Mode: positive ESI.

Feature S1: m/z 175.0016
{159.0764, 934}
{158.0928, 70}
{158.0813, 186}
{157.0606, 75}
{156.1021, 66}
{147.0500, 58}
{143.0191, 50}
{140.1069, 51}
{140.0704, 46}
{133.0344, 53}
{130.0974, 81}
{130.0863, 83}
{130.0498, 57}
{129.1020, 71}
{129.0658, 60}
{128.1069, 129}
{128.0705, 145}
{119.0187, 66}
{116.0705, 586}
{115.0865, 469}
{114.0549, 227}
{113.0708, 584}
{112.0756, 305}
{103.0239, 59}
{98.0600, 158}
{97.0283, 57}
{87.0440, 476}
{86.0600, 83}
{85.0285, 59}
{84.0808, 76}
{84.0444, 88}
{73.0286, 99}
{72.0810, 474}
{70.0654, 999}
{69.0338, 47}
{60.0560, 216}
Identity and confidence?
No formula scored well. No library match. Retention time: 0.3 min.

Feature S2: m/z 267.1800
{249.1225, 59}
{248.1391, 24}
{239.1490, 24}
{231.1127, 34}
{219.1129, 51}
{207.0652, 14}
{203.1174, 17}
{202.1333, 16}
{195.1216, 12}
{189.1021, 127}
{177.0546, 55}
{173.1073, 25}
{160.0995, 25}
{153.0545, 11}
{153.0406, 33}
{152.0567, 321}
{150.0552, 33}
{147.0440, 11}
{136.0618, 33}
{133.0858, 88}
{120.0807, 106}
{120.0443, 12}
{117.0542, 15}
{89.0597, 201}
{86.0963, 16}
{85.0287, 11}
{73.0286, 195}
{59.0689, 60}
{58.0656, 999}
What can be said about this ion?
Fragments with one fitting formula: 120.0807 C8H10N+, 89.0597 C4H9O2+, 58.0656 C3H8N+. Possible markers: 89.0597 (polyethylene glycol unit). No formula scored well. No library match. Retention time: 0.4 min.

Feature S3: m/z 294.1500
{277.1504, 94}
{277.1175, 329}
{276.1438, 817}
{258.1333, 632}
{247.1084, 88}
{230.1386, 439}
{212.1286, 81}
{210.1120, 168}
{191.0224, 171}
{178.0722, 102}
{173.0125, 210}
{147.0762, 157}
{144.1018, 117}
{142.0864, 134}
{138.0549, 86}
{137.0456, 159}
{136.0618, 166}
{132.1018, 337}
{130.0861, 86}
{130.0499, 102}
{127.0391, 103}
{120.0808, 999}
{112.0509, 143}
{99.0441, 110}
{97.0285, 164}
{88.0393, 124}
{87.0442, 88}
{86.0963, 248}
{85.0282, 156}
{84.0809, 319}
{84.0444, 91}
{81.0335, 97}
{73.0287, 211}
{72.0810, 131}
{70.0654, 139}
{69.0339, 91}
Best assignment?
Fragments with one fitting formula: 142.0864 C7H12NO2+, 130.0499 C5H8NO3+, 120.0808 C8H10N+, 99.0441 C5H7O2+, 97.0285 C5H5O2+, 88.0393 C3H6NO2+, 87.0442 C4H7O2+, 86.0963 C5H12N+, 85.0282 C4H5O2+, 84.0809 C5H10N+, 84.0444 C4H6NO+, 81.0335 C5H5O+, 73.0287 C3H5O2+, 72.0810 C4H10N+, 70.0654 C4H8N+, 69.0339 C4H5O+. Possible markers: 120.0808 (phenylalanine immonium), 86.0963 (leucine or isoleucine immonium), 84.0809 (lysine or pipecolate immonium). No formula scored well. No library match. Retention time: 0.5 min.

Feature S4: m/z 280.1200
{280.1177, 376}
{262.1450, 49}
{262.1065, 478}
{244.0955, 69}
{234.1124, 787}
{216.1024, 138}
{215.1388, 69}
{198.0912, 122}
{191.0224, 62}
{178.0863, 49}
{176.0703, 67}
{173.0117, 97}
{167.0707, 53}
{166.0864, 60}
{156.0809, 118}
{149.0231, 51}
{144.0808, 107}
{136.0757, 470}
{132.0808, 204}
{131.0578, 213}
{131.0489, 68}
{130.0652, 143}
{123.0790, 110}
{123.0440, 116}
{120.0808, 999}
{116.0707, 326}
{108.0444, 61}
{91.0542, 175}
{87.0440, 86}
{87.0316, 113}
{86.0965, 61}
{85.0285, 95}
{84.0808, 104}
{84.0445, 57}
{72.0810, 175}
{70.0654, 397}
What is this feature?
Reads as metal adduct ion. Confidence 0.55. Retention time: 0.5 min.

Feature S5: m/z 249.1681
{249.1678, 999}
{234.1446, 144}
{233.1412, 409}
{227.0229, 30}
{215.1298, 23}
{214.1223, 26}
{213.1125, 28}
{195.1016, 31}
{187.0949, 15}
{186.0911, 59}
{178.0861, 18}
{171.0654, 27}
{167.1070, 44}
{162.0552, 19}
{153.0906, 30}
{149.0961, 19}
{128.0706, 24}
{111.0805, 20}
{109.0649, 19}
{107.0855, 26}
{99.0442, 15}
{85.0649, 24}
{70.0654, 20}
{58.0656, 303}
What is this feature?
Ion formula probably C12H25O5+. This spectrum alone may not be enough to confirm it. Retention time: 1.4 min.

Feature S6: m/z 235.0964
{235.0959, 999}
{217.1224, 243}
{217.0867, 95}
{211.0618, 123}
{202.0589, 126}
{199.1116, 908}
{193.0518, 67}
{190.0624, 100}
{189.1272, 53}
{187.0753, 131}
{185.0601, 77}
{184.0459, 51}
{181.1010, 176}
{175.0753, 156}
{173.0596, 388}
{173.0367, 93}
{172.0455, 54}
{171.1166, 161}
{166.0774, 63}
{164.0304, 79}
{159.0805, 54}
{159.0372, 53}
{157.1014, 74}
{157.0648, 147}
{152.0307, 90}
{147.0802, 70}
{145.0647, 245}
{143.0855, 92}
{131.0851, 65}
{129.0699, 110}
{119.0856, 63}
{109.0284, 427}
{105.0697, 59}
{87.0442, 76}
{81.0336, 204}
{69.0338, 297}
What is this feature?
Composition C13H15O4+; not identified further. Confidence 1.00. Retention time: 1.8 min.
Assigned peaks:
- 235.0959 C13H15O4+ precursor
- 217.0867 C13H13O3+
- 190.0624 C11H10O3+•
- 187.0753 C12H11O2+
- 185.0601 C12H9O2+
- 175.0753 C11H11O2+
- 173.0596 C11H9O2+
- 159.0805 C11H11O+
- 157.1014 C12H13+
- 157.0648 C11H9O+
- 147.0802 C10H11O+
- 145.0647 C10H9O+
- 143.0855 C11H11+
- 131.0851 C10H11+
- 129.0699 C10H9+
- 119.0856 C9H11+
- 109.0284 C6H5O2+
- 105.0697 C8H9+
- 87.0442 C4H7O2+
- 81.0336 C5H5O+
- 69.0338 C4H5O+

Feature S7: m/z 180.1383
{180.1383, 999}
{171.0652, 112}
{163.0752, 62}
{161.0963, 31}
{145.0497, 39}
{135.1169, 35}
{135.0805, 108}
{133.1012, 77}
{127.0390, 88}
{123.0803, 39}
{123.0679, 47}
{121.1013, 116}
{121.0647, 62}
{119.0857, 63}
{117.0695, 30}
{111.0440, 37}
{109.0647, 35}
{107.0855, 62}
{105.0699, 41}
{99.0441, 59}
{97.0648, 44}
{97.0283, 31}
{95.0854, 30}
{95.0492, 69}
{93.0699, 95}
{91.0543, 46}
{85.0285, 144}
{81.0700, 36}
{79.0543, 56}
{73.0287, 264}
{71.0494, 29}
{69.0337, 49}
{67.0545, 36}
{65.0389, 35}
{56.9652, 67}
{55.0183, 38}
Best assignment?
Losses from the precursor: CH3NO to 135.1169, C2H7N to 135.0805, C3H9N to 121.0647. Fragments with one fitting formula: 135.1169 C10H15+, 135.0805 C9H11O+, 133.1012 C10H13+, 121.1013 C9H13+, 119.0857 C9H11+, 107.0855 C8H11+, 105.0699 C8H9+, 97.0648 C6H9O+, 95.0854 C7H11+, 95.0492 C6H7O+, 93.0699 C7H9+, 91.0543 C7H7+, 81.0700 C6H9+, 79.0543 C6H7+, 71.0494 C4H7O+, 69.0337 C4H5O+, 67.0545 C5H7+, 65.0389 C5H5+, 55.0183 C3H3O+. Possible markers: 91.0543 (benzyl or tropylium). No formula scored well. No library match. Retention time: 2.1 min.

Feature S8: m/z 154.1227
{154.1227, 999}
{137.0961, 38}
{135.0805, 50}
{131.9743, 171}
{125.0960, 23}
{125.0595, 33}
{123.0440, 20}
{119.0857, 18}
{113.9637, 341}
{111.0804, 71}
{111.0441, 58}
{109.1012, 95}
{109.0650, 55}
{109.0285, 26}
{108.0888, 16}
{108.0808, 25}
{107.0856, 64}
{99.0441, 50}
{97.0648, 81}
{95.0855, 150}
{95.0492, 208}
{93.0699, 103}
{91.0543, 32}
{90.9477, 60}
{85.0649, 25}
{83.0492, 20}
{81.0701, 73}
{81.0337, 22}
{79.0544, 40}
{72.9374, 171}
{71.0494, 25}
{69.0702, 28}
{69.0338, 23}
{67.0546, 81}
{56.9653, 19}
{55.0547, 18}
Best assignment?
Ion formula probably C9H16NO+. Confidence 0.90. Retention time: 2.3 min.
Assigned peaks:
- 154.1227 C9H16NO+ precursor
- 137.0961 C9H13O+
- 125.0960 C8H13O+
- 119.0857 C9H11+
- 111.0804 C7H11O+
- 109.1012 C8H13+
- 109.0650 C7H9O+
- 108.0808 C7H10N+
- 107.0856 C8H11+
- 97.0648 C6H9O+
- 95.0855 C7H11+
- 95.0492 C6H7O+
- 93.0699 C7H9+
- 91.0543 C7H7+
- 85.0649 C5H9O+
- 83.0492 C5H7O+
- 81.0701 C6H9+
- 81.0337 C5H5O+
- 79.0544 C6H7+
- 71.0494 C4H7O+
- 69.0702 C5H9+
- 69.0338 C4H5O+
- 67.0546 C5H7+
- 55.0547 C4H7+

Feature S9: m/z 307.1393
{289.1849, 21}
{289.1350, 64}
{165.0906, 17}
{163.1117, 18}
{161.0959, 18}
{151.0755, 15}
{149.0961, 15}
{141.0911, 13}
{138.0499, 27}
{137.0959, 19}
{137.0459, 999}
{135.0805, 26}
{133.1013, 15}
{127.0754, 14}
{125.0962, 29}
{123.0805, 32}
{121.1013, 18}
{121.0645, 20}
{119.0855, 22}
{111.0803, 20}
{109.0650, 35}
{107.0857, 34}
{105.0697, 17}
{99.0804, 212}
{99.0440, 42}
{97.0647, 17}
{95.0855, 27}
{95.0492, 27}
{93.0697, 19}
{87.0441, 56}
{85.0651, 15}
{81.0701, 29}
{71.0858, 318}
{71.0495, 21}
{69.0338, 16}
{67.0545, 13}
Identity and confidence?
Fragments with one fitting formula: 99.0804 C6H11O+, 87.0441 C4H7O2+, 71.0858 C5H11+. Ranked ion formulas (unconfirmed): C14H19N4O4+, score 0.29. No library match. Retention time: 2.4 min.

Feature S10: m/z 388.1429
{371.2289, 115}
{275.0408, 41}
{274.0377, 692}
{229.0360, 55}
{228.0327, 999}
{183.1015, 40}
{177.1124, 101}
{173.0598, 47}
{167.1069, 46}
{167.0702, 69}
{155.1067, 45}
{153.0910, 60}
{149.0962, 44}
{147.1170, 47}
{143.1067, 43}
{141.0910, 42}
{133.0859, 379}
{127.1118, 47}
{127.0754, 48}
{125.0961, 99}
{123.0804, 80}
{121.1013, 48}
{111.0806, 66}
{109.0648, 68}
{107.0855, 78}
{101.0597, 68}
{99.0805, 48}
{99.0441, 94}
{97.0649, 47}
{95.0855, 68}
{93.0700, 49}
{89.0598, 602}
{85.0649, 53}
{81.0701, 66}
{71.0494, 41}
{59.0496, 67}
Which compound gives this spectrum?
Fragments with one fitting formula: 133.0859 C6H13O3+, 125.0961 C8H13O+, 123.0804 C8H11O+, 111.0806 C7H11O+, 109.0648 C7H9O+, 107.0855 C8H11+, 101.0597 C5H9O2+, 99.0441 C5H7O2+, 95.0855 C7H11+, 89.0598 C4H9O2+, 85.0649 C5H9O+, 81.0701 C6H9+, 59.0496 C3H7O+. Possible markers: 133.0859 (polyethylene glycol unit), 89.0598 (polyethylene glycol unit). Ranked ion formulas (unconfirmed): C17H26NO7S+, score 0.16. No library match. Retention time: 2.7 min.

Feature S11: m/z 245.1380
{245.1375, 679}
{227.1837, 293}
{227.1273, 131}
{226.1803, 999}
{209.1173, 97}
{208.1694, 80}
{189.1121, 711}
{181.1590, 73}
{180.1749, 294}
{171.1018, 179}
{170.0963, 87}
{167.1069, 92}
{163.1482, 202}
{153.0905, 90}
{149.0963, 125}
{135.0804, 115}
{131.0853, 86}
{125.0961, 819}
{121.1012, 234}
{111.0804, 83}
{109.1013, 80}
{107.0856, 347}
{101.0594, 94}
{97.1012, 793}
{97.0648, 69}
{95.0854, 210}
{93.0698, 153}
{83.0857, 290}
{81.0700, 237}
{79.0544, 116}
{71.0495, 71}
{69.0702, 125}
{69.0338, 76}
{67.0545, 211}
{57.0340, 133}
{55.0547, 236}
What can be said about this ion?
Composition C12H21O5+; not identified further. Confidence 1.00. Retention time: 3.0 min.
Assigned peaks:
- 245.1375 C12H21O5+ precursor
- 227.1273 C12H19O4+
- 209.1173 C12H17O3+
- 189.1121 C9H17O4+
- 171.1018 C9H15O3+
- 167.1069 C10H15O2+
- 153.0905 C9H13O2+
- 149.0963 C10H13O+
- 135.0804 C9H11O+
- 131.0853 C10H11+
- 125.0961 C8H13O+
- 121.1012 C9H13+
- 111.0804 C7H11O+
- 109.1013 C8H13+
- 107.0856 C8H11+
- 101.0594 C5H9O2+
- 97.1012 C7H13+
- 97.0648 C6H9O+
- 95.0854 C7H11+
- 93.0698 C7H9+
- 83.0857 C6H11+
- 81.0700 C6H9+
- 79.0544 C6H7+
- 71.0495 C4H7O+
- 69.0702 C5H9+
- 69.0338 C4H5O+
- 67.0545 C5H7+
- 57.0340 C3H5O+
- 55.0547 C4H7+

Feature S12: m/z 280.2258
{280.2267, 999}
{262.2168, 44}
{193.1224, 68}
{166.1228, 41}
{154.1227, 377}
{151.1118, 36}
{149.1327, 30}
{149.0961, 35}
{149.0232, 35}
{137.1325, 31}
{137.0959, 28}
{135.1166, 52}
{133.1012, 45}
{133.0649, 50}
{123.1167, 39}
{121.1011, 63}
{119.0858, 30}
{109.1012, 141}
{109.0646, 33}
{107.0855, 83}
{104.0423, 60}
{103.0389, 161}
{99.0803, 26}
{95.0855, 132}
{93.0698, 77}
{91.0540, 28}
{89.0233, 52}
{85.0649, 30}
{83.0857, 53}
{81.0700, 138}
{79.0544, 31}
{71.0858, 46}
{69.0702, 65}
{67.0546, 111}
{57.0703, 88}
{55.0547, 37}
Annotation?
Ion formula probably C17H30NO2+. Confidence 0.57. Retention time: 4.2 min.
Assigned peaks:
- 280.2267 C17H30NO2+ precursor
- 262.2168 C17H28NO+
- 193.1224 C12H17O2+
- 166.1228 C10H16NO+
- 154.1227 C9H16NO+
- 151.1118 C10H15O+
- 149.1327 C11H17+
- 149.0961 C10H13O+
- 137.1325 C10H17+
- 137.0959 C9H13O+
- 135.1166 C10H15+
- 133.1012 C10H13+
- 133.0649 C9H9O+
- 123.1167 C9H15+
- 121.1011 C9H13+
- 119.0858 C9H11+
- 109.1012 C8H13+
- 109.0646 C7H9O+
- 107.0855 C8H11+
- 99.0803 C6H11O+
- 95.0855 C7H11+
- 93.0698 C7H9+
- 91.0540 C7H7+
- 85.0649 C5H9O+
- 83.0857 C6H11+
- 81.0700 C6H9+
- 79.0544 C6H7+
- 71.0858 C5H11+
- 69.0702 C5H9+
- 67.0546 C5H7+
- 57.0703 C4H9+
- 55.0547 C4H7+

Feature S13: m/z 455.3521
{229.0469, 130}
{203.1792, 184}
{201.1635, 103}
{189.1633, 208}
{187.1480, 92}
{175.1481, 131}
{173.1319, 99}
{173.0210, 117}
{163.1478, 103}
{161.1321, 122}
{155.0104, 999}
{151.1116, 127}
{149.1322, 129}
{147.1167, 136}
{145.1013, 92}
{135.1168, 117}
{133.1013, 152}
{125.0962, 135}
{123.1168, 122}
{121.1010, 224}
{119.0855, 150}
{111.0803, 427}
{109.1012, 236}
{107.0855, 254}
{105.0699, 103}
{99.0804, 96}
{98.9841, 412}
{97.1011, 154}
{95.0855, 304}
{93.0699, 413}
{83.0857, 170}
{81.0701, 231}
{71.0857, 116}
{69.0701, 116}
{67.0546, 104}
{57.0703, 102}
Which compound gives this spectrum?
Composition C30H47O3+; not identified further. Likely class: Prenol lipids. Confidence 0.92. Retention time: 4.4 min.
Assigned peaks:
- 203.1792 C15H23+
- 201.1635 C15H21+
- 189.1633 C14H21+
- 187.1480 C14H19+
- 175.1481 C13H19+
- 173.1319 C13H17+
- 163.1478 C12H19+
- 161.1321 C12H17+
- 151.1116 C10H15O+
- 149.1322 C11H17+
- 147.1167 C11H15+
- 145.1013 C11H13+
- 135.1168 C10H15+
- 133.1013 C10H13+
- 125.0962 C8H13O+
- 123.1168 C9H15+
- 121.1010 C9H13+
- 119.0855 C9H11+
- 111.0803 C7H11O+
- 109.1012 C8H13+
- 107.0855 C8H11+
- 105.0699 C8H9+
- 99.0804 C6H11O+
- 97.1011 C7H13+
- 95.0855 C7H11+
- 93.0699 C7H9+
- 83.0857 C6H11+
- 81.0701 C6H9+
- 71.0857 C5H11+
- 69.0701 C5H9+
- 67.0546 C5H7+
- 57.0703 C4H9+

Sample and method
Source given for the study: environmental samples
Acquired on: Q Exactive
Preparation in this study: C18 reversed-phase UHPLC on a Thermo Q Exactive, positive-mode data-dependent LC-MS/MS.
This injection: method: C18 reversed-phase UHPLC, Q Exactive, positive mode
Data set: EMP 500 Metabolomics
